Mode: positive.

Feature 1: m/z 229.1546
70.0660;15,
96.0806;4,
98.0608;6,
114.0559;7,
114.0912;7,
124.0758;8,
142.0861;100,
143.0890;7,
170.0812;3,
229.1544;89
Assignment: Tentatively Tmap, CC(C(=O)N1CCCC1C(=O)[O-])[N+](C)(C)C (C11H21N2O3, [M]+). Estimated probability 0.68. tR 32 s.
Candidates, with the chance of each: Tmap, CC(C(=O)N1CCCC1C(=O)[O-])[N+](C)(C)C as [M]+ 0.68; C[N+](C)(C)CCC(=O)N1CCCC1C(=O)O as [M]+ (in silico) 0.03; something else 0.29
Annotated peaks: 70.0660 C4H8N+; 96.0806 C6H10N+; 98.0608 C5H8NO+; 114.0559 C5H8NO2+; 114.0912 C6H12NO+; 124.0758 C7H10NO+; 142.0861 C7H12NO2+ (loss of C4H9NO); 229.1544 C11H21N2O3+ precursor

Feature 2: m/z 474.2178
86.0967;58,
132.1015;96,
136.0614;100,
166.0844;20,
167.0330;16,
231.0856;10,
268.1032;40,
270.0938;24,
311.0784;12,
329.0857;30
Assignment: Ion formula probably C18H36NO13+. This ion alone may not settle the call. Estimated probability 0.53. tR 28 s.
Annotated peaks: 86.0967 C5H12N+; 132.1015 C6H14NO2+; 136.0614 C4H10NO4+; 231.0856 C10H15O6+; 268.1032 C9H18NO8+

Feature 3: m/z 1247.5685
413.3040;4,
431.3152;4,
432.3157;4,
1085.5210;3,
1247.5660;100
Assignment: Likely formula C57H92O28 ([M+Na]+, ion C57H92NaO28+). Class: Steroids and steroid derivatives. Estimated probability 0.75. tR 302 s.
Candidates for C57H92O28 [M+Na]+, with the chance of each: CC1OC(OC2C(CO)OC(OC3CCC4(C)C(=CCC5C4CCC4(C)C5CC5OC6(CCC(C)(COC7OC(CO)C(O)C(O)C7O)O6)C(C)C54)C3)C(OC3OC(CO)C(O)C(OC4OC(CO)C(O)C(O)C4O)C3O)C2O)C(O)C(O)C1O 0.20; CC1OC(OCC2OC(OC3CCC4(C)C(=CCC5C4CCC4(C)C5CC5OC6(CCC(C)(COC7OC(CO)C(O)C(O)C7O)O6)C(C)C54)C3)C(OC3OC(CO)C(O)C(OC4OC(CO)C(O)C(O)C4O)C3O)C(O)C2O)C(O)C(O)C1O 0.08; CC1=C(CCC(C)COC2OC(CO)C(O)C(O)C2O)OC2CC3C4CC=C5CC(OC6OC(CO)C(OC7OC(CO)C(O)C(OC8OC(CO)C(O)C(O)C8O)C7OC7OC(CO)C(O)C(O)C7O)C(O)C6O)CCC5(C)C4CCC3(C)C12 0.06; Avenacoside B, CC1OC(OC2C(OC3CCC4(C)C(=CCC5C4CCC4(C)C5CC5OC6(CCC(C)(COC7OC(CO)C(O)C(O)C7O)O6)C(C)C54)C3)OC(CO)C(OC3OC(CO)C(O)C(OC4OC(CO)C(O)C(O)C4O)C3O)C2O)C(O)C(O)C1O 0.05; CC(=O)C1C(OC(=O)CCC(C)COC2OC(CO)C(O)C(O)C2O)CC2C3CC=C4CC(OC5OC(CO)C(O)C(OC6OC(C)C(OC7OC(CO)C(O)C(O)C7O)C(O)C6O)C5OC5OC(C)C(O)C(O)C5O)CCC4(C)C3CCC21C 0.03; something else 0.58

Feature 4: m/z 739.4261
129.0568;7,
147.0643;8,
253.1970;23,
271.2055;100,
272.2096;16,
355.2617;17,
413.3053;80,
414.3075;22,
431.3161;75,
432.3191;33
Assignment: [M+H]+ of C39H62O13; a weak lead is CC1OC(OC2C(OC3CCC4(C)C(=CCC5C4CCC4(C)C5CC5OC6(CCC(CO)CO6)C(C)C54)C3)OC(CO)C(O)C2O)C(O)C(O)C1O or something close to it. Class: Steroids and steroid derivatives. Estimated probability 0.52. tR 301 s.
Annotated peaks: 271.2055 C19H27O+; 413.3053 C27H41O3+; 431.3161 C27H43O4+

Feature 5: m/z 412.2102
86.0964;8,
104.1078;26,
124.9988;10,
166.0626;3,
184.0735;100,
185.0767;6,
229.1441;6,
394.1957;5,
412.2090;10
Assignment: A weak lead: LPC 9:1;O, C17H34NO8P, [M+H]+. Estimated probability 0.51. tR 230 s.
Annotated peaks: 86.0964 C5H12N+; 104.1078 C5H14NO+; 184.0735 C5H15NO4P+; 229.1441 C12H21O4+; 412.2090 C17H35NO8P+ precursor

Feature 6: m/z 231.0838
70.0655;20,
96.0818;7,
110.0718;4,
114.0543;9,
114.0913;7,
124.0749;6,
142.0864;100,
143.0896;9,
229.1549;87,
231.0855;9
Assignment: Low-mass fragments fit 70.0655 C4H8N+. Often a marker: 70.0655 (proline immonium); isomers are possible. tR 22 s.

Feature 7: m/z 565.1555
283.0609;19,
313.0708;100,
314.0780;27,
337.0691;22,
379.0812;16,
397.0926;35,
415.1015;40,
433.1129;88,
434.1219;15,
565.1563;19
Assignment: [M+H]+ of C26H28O14; a weak lead is O=c1cc(-c2ccc(O)cc2)oc2c(C3OC(CO)C(O)C(O)C3OC3OC(CO)C(O)C3O)c(O)cc(O)c12 or something close to it. Class: Flavonoids. Estimated probability 0.52. tR 236 s.
Candidates for C26H28O14 [M+H]+, with the chance of each: Isovitexin 2''-O-arabinoside, O=c1cc(-c2ccc(O)cc2)oc2cc(O)c(C3OC(CO)C(O)C(O)C3OC3OCC(O)C(O)C3O)c(O)c12 0.10; O=c1cc(-c2ccc(O)cc2)oc2c(C3OC(CO)C(O)C(O)C3OC3OCC(O)C(O)C3O)c(O)cc(O)c12 0.06; O=c1cc(-c2ccc(O)cc2)oc2c(C3OC(CO)C(O)C(O)C3OC3OC(CO)C(O)C3O)c(O)cc(O)c12 0.04; something else 0.80
Annotated peaks: 283.0609 C16H11O5+; 313.0708 C17H13O6+; 314.0780 C17H14O6+•; 397.0926 C21H17O8+; 415.1015 C21H19O9+; 433.1129 C21H21O10+; 434.1219 C21H22O10+•; 565.1563 C26H29O14+ precursor

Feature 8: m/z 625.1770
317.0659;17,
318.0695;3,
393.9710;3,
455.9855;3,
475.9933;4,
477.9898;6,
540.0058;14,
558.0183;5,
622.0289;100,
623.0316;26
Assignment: The ion is C28H33O16+. Much of the strong signal is not assigned to this ion. tR 251 s.

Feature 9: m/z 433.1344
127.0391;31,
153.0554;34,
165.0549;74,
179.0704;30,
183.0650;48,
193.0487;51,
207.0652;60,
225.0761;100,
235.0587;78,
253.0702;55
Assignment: Ion formula probably C18H25O12+. Estimated probability 0.69. tR 53 s.
Annotated peaks: 127.0391 C6H7O3+; 153.0554 C8H9O3+; 165.0549 C9H9O3+; 179.0704 C10H11O3+; 183.0650 C9H11O4+; 207.0652 C11H11O4+; 225.0761 C11H13O5+; 253.0702 C12H13O6+

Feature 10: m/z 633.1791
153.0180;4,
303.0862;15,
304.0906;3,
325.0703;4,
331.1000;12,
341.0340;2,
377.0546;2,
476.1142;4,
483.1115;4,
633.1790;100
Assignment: [M+Na]+ of C28H34O15; probably Neohesperidin, COc1ccc(C2CC(=O)c3c(O)cc(OC4OC(CO)C(O)C(O)C4OC4OC(C)C(O)C(O)C4O)cc3O2)cc1O or a near isomer. Class: Flavonoids. Estimated probability 0.88. tR 255 s.
Candidates for C28H34O15 [M+Na]+, with the chance of each: Neohesperidin, COc1ccc(C2CC(=O)c3c(O)cc(OC4OC(CO)C(O)C(O)C4OC4OC(C)C(O)C(O)C4O)cc3O2)cc1O 0.10; Hesperidin, COc1ccc(C2CC(=O)c3c(O)cc(OC4OC(COC5OC(C)C(O)C(O)C5O)C(O)C(O)C4O)cc3O2)cc1O 0.06; COc1cc(C2CC(=O)c3c(O)cc(OC4OC(CO)C(O)C(O)C4OC4OC(C)C(O)C(O)C4O)cc3O2)ccc1O 0.06; COc1ccc(C=CC(=O)c2c(O)cc(OC3OC(CO)C(O)C(O)C3OC3OC(C)C(O)C(O)C3O)cc2O)cc1O 0.06; Clematin, COc1cc(C2CC(=O)c3c(O)cc(OC4OC(COC5OC(C)C(O)C(O)C5O)C(O)C(O)C4O)cc3O2)ccc1O 0.04; something else 0.68
Annotated peaks: 153.0180 C7H5O4+; 303.0862 C16H15O6+; 325.0703 C18H13O6+; 331.1000 C12H20NaO9+; 341.0340 C8H14NaO13+; 377.0546 C8H18NaO15+; 476.1142 C17H25NaO14+•; 483.1115 C19H24NaO13+; 633.1790 C28H34NaO15+ precursor

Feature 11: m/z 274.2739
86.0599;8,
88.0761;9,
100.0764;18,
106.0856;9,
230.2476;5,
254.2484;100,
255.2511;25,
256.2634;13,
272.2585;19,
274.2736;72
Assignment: The ion is C16H36NO2+. tR 361 s.

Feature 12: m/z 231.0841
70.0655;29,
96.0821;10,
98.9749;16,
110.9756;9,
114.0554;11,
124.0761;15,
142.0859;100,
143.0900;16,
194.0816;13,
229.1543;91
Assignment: Low-mass fragments fit 124.0761 C7H10NO+, 114.0554 C5H8NO2+, 70.0655 C4H8N+. Often a marker: 70.0655 (proline immonium); isomers are possible. tR 25 s.

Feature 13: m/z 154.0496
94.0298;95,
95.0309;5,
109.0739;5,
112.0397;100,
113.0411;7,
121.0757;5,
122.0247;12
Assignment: Neutral losses: C2H2O to 112.0397. Low-mass fragments fit 112.0397 C5H6NO2+. tR 169 s.

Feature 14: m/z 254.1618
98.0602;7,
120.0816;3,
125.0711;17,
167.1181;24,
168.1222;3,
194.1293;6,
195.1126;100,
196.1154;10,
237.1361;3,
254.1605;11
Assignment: [M+H]+ of C11H19N5O2; a weak lead is Verpacamide A, NC(N)=NCCCC1NC(=O)C2CCCN2C1=O or something close to it. Class: Carboxylic acids and derivatives. Estimated probability 0.58. tR 38 s.
Candidates for C11H19N5O2 [M+H]+, with the chance of each: Verpacamide A, NC(N)=NCCCC1NC(=O)C2CCCN2C1=O 0.58; something else 0.42
Annotated peaks: 98.0602 C5H8NO+; 125.0711 C6H9N2O+; 167.1181 C9H15N2O+ (loss of C2H5N3O); 194.1293 C10H16N3O+ (loss of CH4N2O); 195.1126 C10H15N2O2+ (loss of CH5N3); 254.1605 C11H20N5O2+ precursor

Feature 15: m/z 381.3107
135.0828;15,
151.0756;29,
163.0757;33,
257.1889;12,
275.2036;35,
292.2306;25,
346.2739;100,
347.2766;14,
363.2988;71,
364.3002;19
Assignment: Neutral losses: H2O + NH3 to 346.2739. tR 345 s.

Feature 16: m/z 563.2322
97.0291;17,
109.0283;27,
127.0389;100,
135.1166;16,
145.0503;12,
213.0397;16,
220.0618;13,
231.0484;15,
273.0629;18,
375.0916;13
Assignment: Low-mass fragments fit 135.1166 C10H15+, 127.0389 C6H7O3+, 109.0283 C6H5O2+, 97.0291 C5H5O2+. tR 286 s.

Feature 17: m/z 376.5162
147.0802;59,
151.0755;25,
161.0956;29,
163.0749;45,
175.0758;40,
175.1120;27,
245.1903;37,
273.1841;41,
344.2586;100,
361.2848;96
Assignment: No annotation. tR 330 s.

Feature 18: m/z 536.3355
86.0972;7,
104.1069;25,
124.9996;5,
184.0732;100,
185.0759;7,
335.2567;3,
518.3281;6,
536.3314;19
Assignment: A weak lead: LPC 18:2;O, C26H50NO8P, [M+H]+. Estimated probability 0.94. tR 346 s.
Annotated peaks: 86.0972 C5H12N+; 104.1069 C5H14NO+; 124.9996 C2H6O4P+; 184.0732 C5H15NO4P+; 536.3314 C26H51NO8P+ precursor

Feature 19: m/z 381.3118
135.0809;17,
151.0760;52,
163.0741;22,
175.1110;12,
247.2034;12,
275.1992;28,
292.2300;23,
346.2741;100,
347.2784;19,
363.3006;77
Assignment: Neutral losses: H2O to 363.3006, H2O + NH3 to 346.2741. Ranked ion formulas (unconfirmed): C22H41N2O3+ (46% of fragment height). Top candidate: [M+H]+ of C22H40N2O3. Assuming C22H41N2O3+: fragments: 363.3006 C22H39N2O2+, 346.2741 C22H36NO2+, 175.1110 C12H15O+, 151.0760 C9H11O2+, 135.0809 C9H11O+. tR 347 s.

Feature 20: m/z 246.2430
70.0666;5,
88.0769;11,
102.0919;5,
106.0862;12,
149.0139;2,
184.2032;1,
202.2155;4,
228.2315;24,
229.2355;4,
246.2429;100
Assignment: The ion is C14H32NO2+. A better scan would help confirm this. Estimated probability 0.98. tR 313 s.
Annotated peaks: 228.2315 C14H30NO+ (loss of H2O); 246.2429 C14H32NO2+ precursor

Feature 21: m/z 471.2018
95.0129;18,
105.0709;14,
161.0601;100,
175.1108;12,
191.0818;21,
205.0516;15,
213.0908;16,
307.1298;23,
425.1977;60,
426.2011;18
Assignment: Likely Limonin, CC1(C)OC2CC(=O)OCC23C1CC(=O)C1(C)C3CCC2(C)C(c3ccoc3)OC(=O)C3OC321 (C26H30O8, [M+H]+). Estimated probability 0.83. tR 239 s.
Candidates for C26H30O8 [M+H]+, with the chance of each: Limonin, CC1(C)OC2CC(=O)OCC23C1CC(=O)C1(C)C3CCC2(C)C(c3ccoc3)OC(=O)C3OC321 0.83; something else 0.17
Annotated peaks: 95.0129 C5H3O2+; 105.0709 C8H9+; 161.0601 C10H9O2+; 213.0908 C14H13O2+; 425.1977 C25H29O6+ (loss of CH2O2)

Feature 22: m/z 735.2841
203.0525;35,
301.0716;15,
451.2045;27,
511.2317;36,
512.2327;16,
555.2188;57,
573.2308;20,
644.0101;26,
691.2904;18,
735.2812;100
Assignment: [M+Na]+ of C34H48O16; a weak lead is Nomilinic acid glycoside, CC(=O)OC(CC(=O)O)C1(C)C(C(C)(C)O)CC(=O)C2(C)C1CCC(C)(C(OC1OC(CO)C(O)C(O)C1O)c1ccoc1)C21OC1C(=O)O or something close to it. Estimated probability 0.51. tR 269 s.
Candidates for C34H48O16 [M+Na]+, with the chance of each: Nomilinic acid glycoside, CC(=O)OC(CC(=O)O)C1(C)C(C(C)(C)O)CC(=O)C2(C)C1CCC(C)(C(OC1OC(CO)C(O)C(O)C1O)c1ccoc1)C21OC1C(=O)O 0.15; something else 0.85
Annotated peaks: 203.0525 C6H12NaO6+; 301.0716 C16H13O6+; 555.2188 C28H36NaO10+; 573.2308 C28H38NaO11+; 735.2812 C34H48NaO16+ precursor

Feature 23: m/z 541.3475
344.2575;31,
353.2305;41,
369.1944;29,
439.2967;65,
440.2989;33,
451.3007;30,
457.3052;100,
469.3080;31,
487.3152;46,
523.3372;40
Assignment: Likely formula C28H48N2O8 ([M+H]+, ion C28H49N2O8+). Estimated probability 0.73. tR 321 s.
Annotated peaks: 344.2575 C22H34NO2+; 439.2967 C27H39N2O3+; 451.3007 C21H43N2O8+ (loss of C7H6); 457.3052 C27H41N2O4+ (loss of CH8O4); 469.3080 C28H41N2O4+ (loss of H8O4); 523.3372 C28H47N2O7+ (loss of H2O)

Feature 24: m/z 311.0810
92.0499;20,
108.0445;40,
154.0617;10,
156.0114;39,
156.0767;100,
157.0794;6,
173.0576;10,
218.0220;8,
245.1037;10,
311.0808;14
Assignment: Likely Sulfadimethoxine, COc1cc(NS(=O)(=O)c2ccc(N)cc2)nc(OC)n1 (C12H14N4O4S, [M+H]+). Class: Benzene and substituted derivatives. Estimated probability 0.79. tR 277 s.
Candidates for C12H14N4O4S [M+H]+, with the chance of each: Sulfadimethoxine, COc1cc(NS(=O)(=O)c2ccc(N)cc2)nc(OC)n1 0.79; sulphamoprine, COc1cc(OC)nc(NS(=O)(=O)c2ccc(N)cc2)n1 0.09; Sulfadoxine, COc1ncnc(NS(=O)(=O)c2ccc(N)cc2)c1OC 0.05; something else 0.07
Annotated peaks: 92.0499 C6H6N+; 108.0445 C6H6NO+; 154.0617 C6H8N3O2+; 156.0114 C6H6NO2S+; 156.0767 C6H10N3O2+; 245.1037 C12H13N4O2+ (loss of H2O2S); 311.0808 C12H15N4O4S+ precursor

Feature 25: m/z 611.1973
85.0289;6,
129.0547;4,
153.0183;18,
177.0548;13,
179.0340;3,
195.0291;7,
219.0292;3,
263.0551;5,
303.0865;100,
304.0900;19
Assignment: [M+H]+ of C28H34O15; a weak lead is Hesperidin, COc1ccc(C2CC(=O)c3c(O)cc(OC4OC(COC5OC(C)C(O)C(O)C5O)C(O)C(O)C4O)cc3O2)cc1O or something close to it. Estimated probability 0.52. tR 256 s.
Candidates for C28H34O15 [M+H]+, with the chance of each: Hesperidin, COc1ccc(C2CC(=O)c3c(O)cc(OC4OC(COC5OC(C)C(O)C(O)C5O)C(O)C(O)C4O)cc3O2)cc1O 0.52; Neohesperidin, COc1ccc(C2CC(=O)c3c(O)cc(OC4OC(CO)C(O)C(O)C4OC4OC(C)C(O)C(O)C4O)cc3O2)cc1O 0.15; something else 0.33
Annotated peaks: 85.0289 C4H5O2+; 129.0547 C6H9O3+; 153.0183 C7H5O4+; 177.0548 C10H9O3+; 195.0291 C9H7O5+; 263.0551 C13H11O6+; 303.0865 C16H15O6+

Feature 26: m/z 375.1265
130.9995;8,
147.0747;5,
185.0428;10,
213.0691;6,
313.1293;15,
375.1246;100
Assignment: The ion is C14H24NaO10+. A better scan would help confirm this. tR 158 s.

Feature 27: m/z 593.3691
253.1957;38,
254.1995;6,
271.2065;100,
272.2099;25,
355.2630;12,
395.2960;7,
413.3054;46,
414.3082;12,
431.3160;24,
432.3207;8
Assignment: [M+H]+ of C33H52O9; a weak lead is CC1C2C(CC3C4CC=C5CC(O)CCC5(C)C4CCC32C)OC12CCC(C)(COC1OC(CO)C(O)C(O)C1O)O2 or something close to it. Estimated probability 0.50. tR 301 s.
Annotated peaks: 253.1957 C19H25+; 271.2065 C19H27O+; 355.2630 C24H35O2+; 395.2960 C27H39O2+; 413.3054 C27H41O3+; 431.3160 C27H43O4+

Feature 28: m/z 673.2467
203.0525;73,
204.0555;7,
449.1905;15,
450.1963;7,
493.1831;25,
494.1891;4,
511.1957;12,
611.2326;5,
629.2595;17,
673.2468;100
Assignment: [M+Na]+ of C32H42O14; a weak lead is CC1(C)OC2CC(=O)OCC23C1CC(=O)C1(C)C3CCC(C)(C(OC2OC(CO)C(O)C(O)C2O)c2ccoc2)C12OC2C(=O)O or something close to it. Class: Prenol lipids. Estimated probability 0.54. tR 240 s.
Candidates for C32H42O14 [M+Na]+, with the chance of each: CC1(C)OC2CC(=O)OCC23C1CC(=O)C1(C)C3CCC(C)(C(OC2OC(CO)C(O)C(O)C2O)c2ccoc2)C12OC2C(=O)O 0.54; Ichangin 4-glucoside, CC(C)(O)C1CC(=O)C2(C)C(CCC3(C)C(c4ccoc4)OC(=O)C4OC432)C12COC(=O)CC2OC1OC(CO)C(O)C(O)C1O 0.05; something else 0.41
Annotated peaks: 203.0525 C6H12NaO6+; 493.1831 C26H30NaO8+; 629.2595 C31H42NaO12+ (loss of CO2); 673.2468 C32H42NaO14+ precursor

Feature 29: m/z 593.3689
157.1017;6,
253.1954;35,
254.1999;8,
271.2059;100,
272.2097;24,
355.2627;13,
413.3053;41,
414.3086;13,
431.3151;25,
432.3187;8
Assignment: [M+H]+ of C33H52O9; a weak lead is CC1C2C(CC3C4CC=C5CC(O)CCC5(C)C4CCC32C)OC12CCC(C)(COC1OC(CO)C(O)C(O)C1O)O2 or something close to it. Estimated probability 0.50. tR 304 s.
Annotated peaks: 157.1017 C12H13+; 253.1954 C19H25+; 271.2059 C19H27O+; 355.2627 C24H35O2+; 413.3053 C27H41O3+; 431.3151 C27H43O4+

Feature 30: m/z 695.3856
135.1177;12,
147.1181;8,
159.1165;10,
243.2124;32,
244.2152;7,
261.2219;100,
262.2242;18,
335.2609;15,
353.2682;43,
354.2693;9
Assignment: Ion formula probably C33H59O15+. This ion alone may not settle the call. Estimated probability 0.62. tR 343 s.
Annotated peaks: 135.1177 C10H15+; 159.1165 C12H15+; 261.2219 C18H29O+; 353.2682 C21H37O4+

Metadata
Source given for the study: food metagenome
MS platform: maXis
Preparation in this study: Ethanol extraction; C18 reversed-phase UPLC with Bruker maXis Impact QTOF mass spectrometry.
Extract: ethanol
Material: food
Method: C18 RP-UPLC, Bruker maXis Impact QTOF
Study: ONR - Human Diet - QTOF
Tags: food
